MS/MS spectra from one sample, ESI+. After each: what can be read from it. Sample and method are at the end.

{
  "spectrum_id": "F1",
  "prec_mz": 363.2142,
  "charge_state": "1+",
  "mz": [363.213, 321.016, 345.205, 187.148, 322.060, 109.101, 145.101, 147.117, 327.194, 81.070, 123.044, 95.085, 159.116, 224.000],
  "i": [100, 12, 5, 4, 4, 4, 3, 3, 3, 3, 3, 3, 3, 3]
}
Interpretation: Losses from the precursor: H2O to 345.205, 2 H2O to 327.194. Fragments with one fitting formula: 159.116 C12H15+, 147.117 C11H15+, 145.101 C11H13+, 123.044 C7H7O2+, 109.101 C8H13+, 95.085 C7H11+, 81.070 C6H9+. No confident formula. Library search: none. It comes off at 311 s.

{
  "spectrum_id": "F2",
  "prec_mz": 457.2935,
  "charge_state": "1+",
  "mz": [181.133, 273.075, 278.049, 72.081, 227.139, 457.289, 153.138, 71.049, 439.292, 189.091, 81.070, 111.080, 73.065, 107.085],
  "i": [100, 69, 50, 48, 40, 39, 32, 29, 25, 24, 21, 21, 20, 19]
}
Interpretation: Ion formula C28H41O5+; adduct and structure open. A better scan would help confirm this. It comes off at 311 s.
Annotated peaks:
457.289: C28H41O5+ precursor
273.075: C15H13O5+
189.091: C12H13O2+
111.080: C7H11O+
107.085: C8H11+
81.070: C6H9+
73.065: C4H9O+
71.049: C4H7O+

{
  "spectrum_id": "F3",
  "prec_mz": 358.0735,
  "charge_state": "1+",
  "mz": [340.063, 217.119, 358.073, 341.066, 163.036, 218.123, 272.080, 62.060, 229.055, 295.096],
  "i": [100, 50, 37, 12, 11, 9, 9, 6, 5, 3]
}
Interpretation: Losses from the precursor: H2O to 340.063. Fragments with one fitting formula: 62.060 C2H8NO+. No confident formula. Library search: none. It comes off at 311 s.

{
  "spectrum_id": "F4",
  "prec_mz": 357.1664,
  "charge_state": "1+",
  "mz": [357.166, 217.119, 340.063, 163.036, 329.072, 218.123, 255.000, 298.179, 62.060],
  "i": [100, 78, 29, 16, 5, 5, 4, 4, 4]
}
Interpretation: C19H26NaO5+; most likely C19H26O5 as [M+Na]+. No structure assigned. It comes off at 312 s.
Annotated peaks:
357.166: C19H26NaO5+ precursor
217.119: C12H18NaO2+
163.036: C7H8NaO3+

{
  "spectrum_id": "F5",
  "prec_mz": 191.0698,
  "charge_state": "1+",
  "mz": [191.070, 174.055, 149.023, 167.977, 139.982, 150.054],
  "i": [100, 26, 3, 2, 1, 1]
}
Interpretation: Ion formula C11H11O3+; adduct and structure open. A better scan would help confirm this. It comes off at 313 s.

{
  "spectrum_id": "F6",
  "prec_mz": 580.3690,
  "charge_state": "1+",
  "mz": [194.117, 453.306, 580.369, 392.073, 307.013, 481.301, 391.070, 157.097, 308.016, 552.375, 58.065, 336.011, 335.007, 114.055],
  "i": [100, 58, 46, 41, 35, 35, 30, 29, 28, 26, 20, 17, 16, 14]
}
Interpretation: [M+H]+ of C29H49N5O7; probably 3-Valinedestruxin B, CCC(C)C1NC(=O)C2CCCN2C(=O)C(CC(C)C)OC(=O)CCNC(=O)C(C)N(C)C(=O)C(C(C)C)NC1=O or a near isomer. Class: Peptidomimetics. It comes off at 313 s.
Ranked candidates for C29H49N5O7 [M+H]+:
3-Valinedestruxin B, CCC(C)C1NC(=O)C2CCCN2C(=O)C(CC(C)C)OC(=O)CCNC(=O)C(C)N(C)C(=O)C(C(C)C)NC1=O, p=7%
CCC(C)C1NC(=O)C2CCCN2C(=O)C(C(C)CC)OC(=O)CCNC(=O)C(C)N(C)C(=O)C(C(C)C)NC1=O, p=5%
not listed, p=88%
Annotated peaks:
580.369: C29H50N5O7+ precursor
552.375: C28H50N5O6+
481.301: C24H41N4O6+
453.306: C23H41N4O5+
194.117: C11H16NO2+
157.097: C7H13N2O2+
114.055: C5H8NO2+
58.065: C3H8N+

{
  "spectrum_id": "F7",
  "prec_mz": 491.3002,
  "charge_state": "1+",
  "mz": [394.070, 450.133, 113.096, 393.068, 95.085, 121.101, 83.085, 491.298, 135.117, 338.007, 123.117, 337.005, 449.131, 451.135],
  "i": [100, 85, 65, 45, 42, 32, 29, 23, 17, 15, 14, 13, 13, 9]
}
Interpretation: Tentative composition C28H43O7+. A better scan would help confirm this. Some main peaks are unassigned, so the spectrum may be mixed. It comes off at 314 s.

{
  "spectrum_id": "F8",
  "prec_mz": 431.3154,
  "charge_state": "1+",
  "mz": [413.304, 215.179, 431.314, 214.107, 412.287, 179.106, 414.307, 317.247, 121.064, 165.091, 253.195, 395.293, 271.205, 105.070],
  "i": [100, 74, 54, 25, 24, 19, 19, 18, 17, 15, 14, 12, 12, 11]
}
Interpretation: C27H43O4+; most likely C27H42O4 as [M+H]+. No structure assigned. It comes off at 314 s.
Ranked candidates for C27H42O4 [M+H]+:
Hecogenin, CC1CCC2(OC1)OC1CC3C4CCC5CC(O)CCC5(C)C4CC(=O)C3(C)C1C2C, p=8%
CC1CCC2(OC1)OC1CC3C4CCC5CCCCC5(C)C4CC(=O)C3(C)C1C2CO, p=5%
CC1CCC2(OC1)OC1C(=O)C3C4CCC5CCCCC5(C)C4CCC3(C)C1C2CO, p=5%
CC1CCC2(OC1)OC1CC3C4CCC5CC(O)CCC5(C)C4C(=O)CC3(C)C1C2C, p=5%
CC1CCC2(OC1)OC1CC3C4CCC5CCCCC5(C)C4C(=O)CC3(C)C1C2CO, p=4%
not listed, p=73%
Annotated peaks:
431.314: C27H43O4+ precursor
413.304: C27H41O3+
395.293: C27H39O2+
317.247: C21H33O2+
271.205: C19H27O+
253.195: C19H25+
215.179: C16H23+
179.106: C11H15O2+
165.091: C10H13O2+
121.064: C8H9O+
105.070: C8H9+

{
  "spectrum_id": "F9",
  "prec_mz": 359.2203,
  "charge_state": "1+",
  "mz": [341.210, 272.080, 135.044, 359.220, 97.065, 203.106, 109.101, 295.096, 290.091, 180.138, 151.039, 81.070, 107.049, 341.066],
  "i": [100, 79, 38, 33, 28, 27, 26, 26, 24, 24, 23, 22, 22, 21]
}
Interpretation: C22H31O4+; most likely C22H30O4 as [M+H]+. No structure assigned. It comes off at 314 s.
Annotated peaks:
359.220: C22H31O4+ precursor
341.210: C22H29O3+
203.106: C13H15O2+
151.039: C8H7O3+
135.044: C8H7O2+
109.101: C8H13+
107.049: C7H7O+
97.065: C6H9O+
81.070: C6H9+

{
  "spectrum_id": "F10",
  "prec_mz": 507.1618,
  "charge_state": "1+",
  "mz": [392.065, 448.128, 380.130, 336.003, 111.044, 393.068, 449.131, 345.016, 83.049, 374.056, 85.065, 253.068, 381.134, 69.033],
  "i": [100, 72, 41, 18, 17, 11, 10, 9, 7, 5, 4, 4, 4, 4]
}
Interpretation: Fragments with one fitting formula: 111.044 C6H7O2+, 83.049 C5H7O+. No confident formula. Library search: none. It comes off at 317 s.

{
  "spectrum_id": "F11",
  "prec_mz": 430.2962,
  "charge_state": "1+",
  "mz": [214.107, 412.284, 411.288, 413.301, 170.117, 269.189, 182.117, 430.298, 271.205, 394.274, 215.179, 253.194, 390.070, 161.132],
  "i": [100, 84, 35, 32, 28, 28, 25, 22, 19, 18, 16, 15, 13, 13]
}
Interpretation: Tentatively CCC(C)c1c(O)c(C(=O)C2C3C(C)CC(C)CC3C=CC2C2(C)OC2C)c(O)n1C (C26H39NO4, [M+H]+). It comes off at 318 s.
Ranked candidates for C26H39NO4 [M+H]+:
CCC(C)c1c(O)c(C(=O)C2C3C(C)CC(C)CC3C=CC2C2(C)OC2C)c(O)n1C, p=55%
C=C(C(C)O)C1C=CC2CC(C)CC(C)C2C1C(O)=C1C(=O)C(C(C)CC)N(C)C1=O, p=6%
CC1=CC2CC(C)CC(C)C2C(C(=O)C2=C(O)C(C(C)C)N(C)C2=O)C1C1(C)OC1C, p=5%
CC(C)CC1C(=O)C(=C(O)C2C3C(C)CC(C)CC3C=CC2C2(C)OC2C)C(=O)N1C, p=3%
not listed, p=31%
Annotated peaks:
430.298: C26H40NO4+ precursor
412.284: C26H38NO3+
394.274: C26H36NO2+
271.205: C19H27O+
269.189: C19H25O+
253.194: C19H25+
215.179: C16H23+
214.107: C10H16NO4+
182.117: C10H16NO2+
170.117: C9H16NO2+
161.132: C12H17+

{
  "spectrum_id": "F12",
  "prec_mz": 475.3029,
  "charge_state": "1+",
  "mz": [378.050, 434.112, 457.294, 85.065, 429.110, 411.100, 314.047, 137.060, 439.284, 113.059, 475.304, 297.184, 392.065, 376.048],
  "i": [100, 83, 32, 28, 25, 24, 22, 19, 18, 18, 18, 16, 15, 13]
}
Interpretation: Tentative composition C28H43O6+. A better scan would help confirm this. Some main peaks are unassigned, so the spectrum may be mixed. It comes off at 319 s.

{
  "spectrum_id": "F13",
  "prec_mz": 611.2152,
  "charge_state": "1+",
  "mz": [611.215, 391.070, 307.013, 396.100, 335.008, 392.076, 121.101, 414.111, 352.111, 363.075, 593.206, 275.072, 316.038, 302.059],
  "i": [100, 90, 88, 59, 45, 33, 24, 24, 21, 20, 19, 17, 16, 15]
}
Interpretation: Losses from the precursor: H2O to 593.206. Fragments with one fitting formula: 121.101 C9H13+. Ranked ion formulas (unconfirmed): C30H35N4O8S+, score 0.19. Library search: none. It comes off at 319 s.

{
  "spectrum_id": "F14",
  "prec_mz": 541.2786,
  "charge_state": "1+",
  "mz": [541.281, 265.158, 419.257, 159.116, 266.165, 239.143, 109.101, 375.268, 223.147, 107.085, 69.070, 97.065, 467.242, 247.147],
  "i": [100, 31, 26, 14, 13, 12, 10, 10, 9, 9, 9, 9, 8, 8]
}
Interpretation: Ranked ion formulas (unconfirmed): C31H41O8+, score 0.77. Under C31H41O8+: peaks explained: 467.242 C28H35O6+, 419.257 C28H35O3+, 375.268 C27H35O+, 265.158 C19H21O+, 247.147 C19H19+, 239.143 C17H19O+, 223.147 C17H19+, 159.116 C12H15+, 109.101 C8H13+, 107.085 C8H11+, 97.065 C6H9O+, 69.070 C5H9+. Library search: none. It comes off at 320 s.

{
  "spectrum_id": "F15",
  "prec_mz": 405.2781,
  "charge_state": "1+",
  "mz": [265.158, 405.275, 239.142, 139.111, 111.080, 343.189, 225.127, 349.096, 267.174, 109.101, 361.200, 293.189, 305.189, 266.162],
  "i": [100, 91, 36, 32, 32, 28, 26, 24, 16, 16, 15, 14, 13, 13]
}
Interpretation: Tentative composition C28H37O2+. It comes off at 320 s.
Annotated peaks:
405.275: C28H37O2+ precursor
305.189: C22H25O+
293.189: C21H25O+
267.174: C19H23O+
265.158: C19H21O+
239.142: C17H19O+
225.127: C16H17O+
139.111: C9H15O+
111.080: C7H11O+
109.101: C8H13+

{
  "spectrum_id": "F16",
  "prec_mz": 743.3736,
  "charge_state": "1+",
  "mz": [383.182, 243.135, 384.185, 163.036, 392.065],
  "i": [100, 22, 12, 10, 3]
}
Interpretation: Tentative composition C42H56NaO10+. Class: Naphthopyrans. It comes off at 321 s.
Annotated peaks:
383.182: C21H28NaO5+
243.135: C14H20NaO2+
163.036: C7H8NaO3+

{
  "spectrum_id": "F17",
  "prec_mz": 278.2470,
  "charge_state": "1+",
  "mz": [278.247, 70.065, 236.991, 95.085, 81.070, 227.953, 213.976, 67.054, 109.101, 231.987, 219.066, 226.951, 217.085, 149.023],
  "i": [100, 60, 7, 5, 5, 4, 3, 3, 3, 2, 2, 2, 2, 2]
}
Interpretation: C18H32NO+; most likely C18H31NO as [M+H]+. No structure assigned. It comes off at 321 s.
Annotated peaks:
278.247: C18H32NO+ precursor
109.101: C8H13+
95.085: C7H11+
81.070: C6H9+
70.065: C4H8N+
67.054: C5H7+

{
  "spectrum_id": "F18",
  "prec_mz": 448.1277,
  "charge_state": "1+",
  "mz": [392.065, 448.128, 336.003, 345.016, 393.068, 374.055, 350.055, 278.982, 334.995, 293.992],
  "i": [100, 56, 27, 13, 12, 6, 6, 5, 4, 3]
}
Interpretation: Likely metal adduct ion. It comes off at 321 s.

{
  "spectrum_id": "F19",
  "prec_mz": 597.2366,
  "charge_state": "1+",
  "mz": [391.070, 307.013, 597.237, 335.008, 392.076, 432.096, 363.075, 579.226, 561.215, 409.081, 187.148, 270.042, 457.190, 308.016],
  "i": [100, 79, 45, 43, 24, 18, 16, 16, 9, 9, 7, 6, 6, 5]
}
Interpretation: Losses from the precursor: H2O to 579.226. Ranked ion formulas (unconfirmed): C30H37N4O7S+, score 0.31. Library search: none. It comes off at 322 s.

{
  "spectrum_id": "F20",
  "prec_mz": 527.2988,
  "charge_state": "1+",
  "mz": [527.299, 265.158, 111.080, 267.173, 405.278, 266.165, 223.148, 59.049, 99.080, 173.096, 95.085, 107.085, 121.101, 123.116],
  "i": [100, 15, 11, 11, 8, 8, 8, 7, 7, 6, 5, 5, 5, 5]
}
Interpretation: Tentative composition C29H44NaO7+. This ion alone may not settle the call. It comes off at 322 s.
Annotated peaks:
527.299: C29H44NaO7+ precursor
405.278: C28H37O2+
267.173: C19H23O+
266.165: C19H22O+•
265.158: C19H21O+
223.148: C17H19+
173.096: C12H13O+
123.116: C9H15+
121.101: C9H13+
111.080: C7H11O+
107.085: C8H11+
99.080: C6H11O+
95.085: C7H11+
59.049: C3H7O+

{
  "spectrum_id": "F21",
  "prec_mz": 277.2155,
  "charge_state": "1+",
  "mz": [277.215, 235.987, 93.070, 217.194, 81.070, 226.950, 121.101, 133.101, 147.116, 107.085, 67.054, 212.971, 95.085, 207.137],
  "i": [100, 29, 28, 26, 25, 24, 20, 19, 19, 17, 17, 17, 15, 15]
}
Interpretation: Losses from the precursor: C2H4O2 to 217.194. Fragments with one fitting formula: 147.116 C11H15+, 133.101 C10H13+, 121.101 C9H13+, 107.085 C8H11+, 95.085 C7H11+, 93.070 C7H9+, 81.070 C6H9+, 67.054 C5H7+. No confident formula. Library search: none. It comes off at 323 s.

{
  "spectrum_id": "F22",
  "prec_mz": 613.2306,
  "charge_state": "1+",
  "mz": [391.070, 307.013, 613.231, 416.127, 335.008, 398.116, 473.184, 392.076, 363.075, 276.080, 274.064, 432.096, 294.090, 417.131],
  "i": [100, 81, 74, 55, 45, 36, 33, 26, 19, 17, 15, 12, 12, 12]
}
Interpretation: Ranked ion formulas (unconfirmed): C30H37N4O8S+, score 0.13. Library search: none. It comes off at 324 s.

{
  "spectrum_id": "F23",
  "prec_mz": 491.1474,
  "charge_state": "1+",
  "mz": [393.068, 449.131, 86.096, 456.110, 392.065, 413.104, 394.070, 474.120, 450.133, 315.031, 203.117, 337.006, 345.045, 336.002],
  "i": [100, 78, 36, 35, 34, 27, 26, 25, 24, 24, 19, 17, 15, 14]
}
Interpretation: Likely metal adduct ion. It comes off at 325 s.

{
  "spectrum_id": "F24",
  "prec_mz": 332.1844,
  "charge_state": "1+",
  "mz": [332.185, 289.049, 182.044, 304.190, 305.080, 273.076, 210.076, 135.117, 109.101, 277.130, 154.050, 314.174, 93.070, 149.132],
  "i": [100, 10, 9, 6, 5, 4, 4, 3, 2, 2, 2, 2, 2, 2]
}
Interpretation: Ion formula C19H26NO4+; adduct and structure open. It comes off at 325 s.
Annotated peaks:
332.185: C19H26NO4+ precursor
314.174: C19H24NO3+
304.190: C18H26NO3+
277.130: C15H19NO4+•
210.076: C10H12NO4+
182.044: C8H8NO4+
154.050: C7H8NO3+
149.132: C11H17+
135.117: C10H15+
109.101: C8H13+
93.070: C7H9+

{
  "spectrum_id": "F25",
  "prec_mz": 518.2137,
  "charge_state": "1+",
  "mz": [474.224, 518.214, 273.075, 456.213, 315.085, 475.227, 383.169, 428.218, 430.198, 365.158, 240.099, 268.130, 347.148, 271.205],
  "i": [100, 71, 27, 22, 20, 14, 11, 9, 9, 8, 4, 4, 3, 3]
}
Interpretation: C28H33NNaO7+; most likely C28H33NO7 as [M+Na]+. No structure assigned. Class: Cytochalasans. It comes off at 326 s.
Ranked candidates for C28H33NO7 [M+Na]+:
Cytochalasine, CC1CC=CC2C3OC3(C)C(C)C3C(Cc4ccccc4)NC(=O)C23OC(=O)OC=CC(C)(O)C1=O, p=30%
CC1=C2C(Cc3ccccc3)NC(=O)C23OC(=O)OC=CC(C)(O)C(=O)C(C)CC=CC3C(O)C1C, p=24%
not listed, p=46%
Annotated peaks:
518.214: C28H33NNaO7+ precursor
474.224: C27H33NNaO5+
456.213: C27H31NNaO4+
430.198: C25H29NNaO4+
428.218: C26H31NNaO3+
383.169: C20H26NNaO5+•
365.158: C19H25O7+
315.085: C17H15O6+
273.075: C15H13O5+
268.130: C15H19NNaO2+
240.099: C13H15NNaO2+

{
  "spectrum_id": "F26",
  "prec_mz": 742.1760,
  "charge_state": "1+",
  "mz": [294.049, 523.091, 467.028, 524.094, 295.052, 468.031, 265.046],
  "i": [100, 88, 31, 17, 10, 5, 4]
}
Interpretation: Ranked ion formulas (unconfirmed): C22H42NNaO23P+, score 0.17. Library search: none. It comes off at 327 s.

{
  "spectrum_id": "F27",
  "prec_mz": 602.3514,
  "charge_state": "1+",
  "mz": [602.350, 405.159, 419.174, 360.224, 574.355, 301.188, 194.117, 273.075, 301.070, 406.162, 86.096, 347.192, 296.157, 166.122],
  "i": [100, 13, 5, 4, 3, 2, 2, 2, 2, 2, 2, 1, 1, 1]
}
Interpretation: Ion formula C29H49N5NaO7+; adduct and structure open. It comes off at 327 s.

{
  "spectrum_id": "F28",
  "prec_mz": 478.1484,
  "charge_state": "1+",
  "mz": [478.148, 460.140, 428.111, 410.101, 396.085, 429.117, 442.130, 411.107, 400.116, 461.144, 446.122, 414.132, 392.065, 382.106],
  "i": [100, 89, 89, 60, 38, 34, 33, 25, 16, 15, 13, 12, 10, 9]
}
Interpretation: C26H24NO8+; most likely C26H23NO8 as [M+H]+. No structure assigned. It comes off at 328 s.
Annotated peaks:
478.148: C26H24NO8+ precursor
446.122: C25H20NO7+
428.111: C25H18NO6+
414.132: C25H20NO5+
410.101: C25H16NO5+
400.116: C24H18NO5+
396.085: C24H14NO5+
382.106: C24H16NO4+

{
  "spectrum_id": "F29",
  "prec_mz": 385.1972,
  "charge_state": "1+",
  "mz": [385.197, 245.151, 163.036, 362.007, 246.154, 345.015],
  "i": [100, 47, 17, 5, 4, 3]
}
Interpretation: C21H30NaO5+; most likely C21H30O5 as [M+Na]+. No structure assigned. It comes off at 328 s.
Ranked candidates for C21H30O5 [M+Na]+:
Talarolutin A, CC1CC(=O)C2=C(O1)OC1(C)CCC3C(C)(C)C(O)CC(=O)C3(C)C1C2, p=6%
CC1CC(=O)C2=C(O1)OC1(C)CCC3(O)C(C)(C)CCC(=O)C3(C)C1C2, p=4%
not listed, p=90%
Annotated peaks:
385.197: C21H30NaO5+ precursor
245.151: C14H22NaO2+
163.036: C7H8NaO3+

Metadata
Source: Alternaria
MS platform: Q Exactive
Method: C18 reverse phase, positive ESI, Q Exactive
Time: 3 weeks
Extract: ethyl acetate
Material: fungal culture extract
Study: Chemical and Genetic Fungal Diversity
Keywords: LCMS, ALTERNARIA
